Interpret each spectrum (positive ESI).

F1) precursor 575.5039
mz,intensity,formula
79.0544,13,C6H7+
81.0701,52,C6H9+
83.0857,17,C6H11+
85.1013,16,C6H13+
93.0700,11,C7H9+
95.0856,61,C7H11+
97.1011,11,C7H13+
109.1013,30,C8H13+
123.1171,15,C9H15+
575.5039,100,C37H67O4+ (precursor)
Tentative composition C37H67O4+. This spectrum alone may not be enough to confirm it. tR 5.3 min.

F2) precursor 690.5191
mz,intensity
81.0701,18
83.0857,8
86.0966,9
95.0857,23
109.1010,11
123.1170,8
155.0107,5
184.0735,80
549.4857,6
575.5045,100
Fragments with one fitting formula: 123.1170 C9H15+, 109.1010 C8H13+, 95.0857 C7H11+, 86.0966 C5H12N+, 83.0857 C6H11+, 81.0701 C6H9+. tR 5.3 min.

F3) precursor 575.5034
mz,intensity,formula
79.0544,9,C6H7+
81.0701,59,C6H9+
83.0857,20,C6H11+
85.1013,18,C6H13+
93.0700,12,C7H9+
95.0856,54,C7H11+
97.1012,9,C7H13+
109.1013,30,C8H13+
123.1166,15,C9H15+
575.5039,100,C37H67O4+ (precursor)
Tentative composition C37H67O4+. This spectrum alone may not be enough to confirm it. tR 5.5 min.

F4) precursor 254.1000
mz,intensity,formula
86.0602,3,
87.0442,61,C4H7O2+
101.0599,6,C5H9O2+
172.0970,100,C8H14NO3+ (loss of C2H3NaO2)
186.1129,7,C9H16NO3+ (loss of CHNaO2)
194.0789,7,C8H13NNaO3+ (loss of C2H4O2)
254.1000,14,C10H17NNaO5+ (precursor)
[M+Na]+ of C10H17NO5; best candidate, uncertain: 2-[acetyl(2-acetyloxyethyl)amino]ethyl acetate, CC(=O)OCCN(CCOC(C)=O)C(C)=O. tR 5.5 min.
Structure candidates for C10H17NO5 [M+Na]+, most likely first: 2-[acetyl(2-acetyloxyethyl)amino]ethyl acetate, CC(=O)OCCN(CCOC(C)=O)C(C)=O 65%; other 35%

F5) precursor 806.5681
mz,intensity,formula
81.0700,12,C6H9+
86.0966,44,C5H12N+
95.0857,13,C7H11+
109.1013,7,C8H13+
146.9819,100,C2H5NaO4P+
184.0730,15,
601.5156,11,C37H70NaO4+
623.5008,74,
747.4918,41,C41H73NaO8P+ (loss of C3H9N)
806.5675,34,C44H82NNaO8P+ (precursor)
C44H82NNaO8P+; most likely C44H82NO8P as [M+Na]+. No structure assigned. tR 5.4 min.

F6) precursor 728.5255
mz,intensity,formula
79.0545,7,C6H7+
81.0701,32,C6H9+
93.0699,9,C7H9+
95.0856,28,C7H11+
109.1012,11,C8H13+
121.1012,7,C9H13+
123.1170,6,C9H15+
169.0263,7,C4H10O5P+
263.2374,7,C18H31O+
599.5038,100,C39H67O4+
Likely CCCCCC=CCC=CCCCCCCCC(=O)OCC(COP(=O)(O)OC)OC(=O)CCCCCCCC=CCC=CCCCCC or a close isomer (C40H71O8P, [M+NH4]+). tR 5.5 min.
Structure candidates for C40H71O8P [M+NH4]+, most likely first: CCCCCC=CCC=CCCCCCCCC(=O)OCC(COP(=O)(O)OC)OC(=O)CCCCCCCC=CCC=CCCCCC 74%; CCC=CCC=CCC=CCCCCCCCCCC(=O)OC(COC(=O)CCCCCCCC=CCCCCCC)COP(=O)(O)OC 3%; other 23%

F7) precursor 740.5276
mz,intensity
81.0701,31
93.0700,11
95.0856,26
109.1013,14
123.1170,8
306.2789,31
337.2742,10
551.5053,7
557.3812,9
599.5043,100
Fragments with one fitting formula: 123.1170 C9H15+, 109.1013 C8H13+, 95.0856 C7H11+, 93.0700 C7H9+, 81.0701 C6H9+. tR 5.4 min.

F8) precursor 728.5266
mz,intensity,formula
79.0545,7,C6H7+
81.0701,32,C6H9+
93.0700,8,C7H9+
95.0856,26,C7H11+
107.0855,7,C8H11+
109.1014,10,C8H13+
123.1167,6,C9H15+
169.0261,7,C4H10O5P+
184.0733,8,C5H15NO4P+
599.5038,100,C39H67O4+
Likely CCCCCC=CCC=CCCCCCCCC(=O)OCC(COP(=O)(O)OC)OC(=O)CCCCCCCC=CCC=CCCCCC or a close isomer (C40H71O8P, [M+NH4]+). tR 5.4 min.
Structure candidates for C40H71O8P [M+NH4]+, most likely first: CCCCCC=CCC=CCCCCCCCC(=O)OCC(COP(=O)(O)OC)OC(=O)CCCCCCCC=CCC=CCCCCC 74%; CCC=CCC=CCC=CCCCCCCCCCC(=O)OC(COC(=O)CCCCCCCC=CCCCCCC)COP(=O)(O)OC 3%; other 23%

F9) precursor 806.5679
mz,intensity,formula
81.0702,7,C6H9+
86.0966,29,C5H12N+
95.0858,7,C7H11+
116.9532,4,
146.9818,100,C2H5NaO4P+
237.7507,4,
601.5238,5,
623.5011,56,
747.4869,30,
806.5640,22,C44H82NNaO8P+ (precursor)
Tentative composition C44H82NNaO8P+. tR 5.3 min.

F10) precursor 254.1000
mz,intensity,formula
86.0602,3,
87.0442,59,C4H7O2+
101.0598,9,C5H9O2+
158.0811,2,
172.0970,100,C8H14NO3+ (loss of C2H3NaO2)
186.1128,12,C9H16NO3+ (loss of CHNaO2)
194.0793,5,C8H13NNaO3+ (loss of C2H4O2)
254.0998,19,C10H17NNaO5+ (precursor)
[M+Na]+ of C10H17NO5; best candidate, uncertain: 2-[acetyl(2-acetyloxyethyl)amino]ethyl acetate, CC(=O)OCCN(CCOC(C)=O)C(C)=O. tR 5.2 min.
Structure candidates for C10H17NO5 [M+Na]+, most likely first: 2-[acetyl(2-acetyloxyethyl)amino]ethyl acetate, CC(=O)OCCN(CCOC(C)=O)C(C)=O 65%; other 35%

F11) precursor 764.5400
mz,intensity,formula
81.0701,17,C6H9+
83.0858,6,C6H11+
85.1014,3,
93.0703,3,
95.0855,21,C7H11+
109.1014,10,C8H13+
123.1171,6,C9H15+
184.0737,7,C5H15NO4P+
313.2727,5,C19H37O3+
575.5043,100,C37H67O4+
C40H79NO10P+; most likely C40H75O10P as [M+NH4]+. No structure assigned. tR 5.3 min.

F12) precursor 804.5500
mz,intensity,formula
81.0701,12,C6H9+
86.0966,47,C5H12N+
95.0857,12,C7H11+
109.1015,6,C8H13+
146.9819,100,C2H5NaO4P+
465.2388,5,
599.5042,15,C39H67O4+
621.4864,76,
745.4789,39,C41H71NaO8P+ (loss of C3H9N)
804.5510,38,C44H80NNaO8P+ (precursor)
Tentatively the lipid PC 36:4 (C44H80NO8P, [M+Na]+). tR 5.5 min.

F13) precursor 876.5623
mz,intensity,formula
81.0701,24,C6H9+
93.0697,8,C7H9+
95.0856,17,C7H11+
109.1011,5,C8H13+
119.0857,4,
121.1009,3,
123.1171,3,
146.9815,3,
184.0731,4,
599.5042,100,C39H67O4+
Tentatively the lipid PI 36:4 (C45H79O13P, [M+NH4]+). tR 5.3 min.

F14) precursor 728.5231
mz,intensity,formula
79.0544,7,C6H7+
81.0701,33,C6H9+
93.0700,9,C7H9+
95.0857,22,C7H11+
107.0857,6,C8H11+
109.1012,12,C8H13+
123.1170,8,C9H15+
169.0263,6,C4H10O5P+
263.2375,7,C18H31O+
599.5043,100,C39H67O4+
Tentative composition C40H75NO8P+. tR 5.4 min.

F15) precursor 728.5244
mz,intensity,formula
79.0544,6,C6H7+
81.0701,27,C6H9+
93.0699,8,C7H9+
95.0857,20,C7H11+
107.0855,7,C8H11+
109.1016,9,C8H13+
121.1014,5,C9H13+
123.1170,8,C9H15+
169.0260,5,C4H10O5P+
599.5043,100,C39H67O4+
Tentative composition C40H75NO8P+. Likely class: Glycerophospholipids. tR 5.3 min.

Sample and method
Organism or sample type: Zea mays, Bacillus subtilis
Mass spectrometer: Q-Exactive
Preparation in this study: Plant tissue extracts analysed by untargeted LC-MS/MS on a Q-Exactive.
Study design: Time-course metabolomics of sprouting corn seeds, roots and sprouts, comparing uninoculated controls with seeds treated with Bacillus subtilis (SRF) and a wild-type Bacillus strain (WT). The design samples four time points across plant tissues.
Material: sprout
Time: time point T3
Dataset: Corn Time Laps II
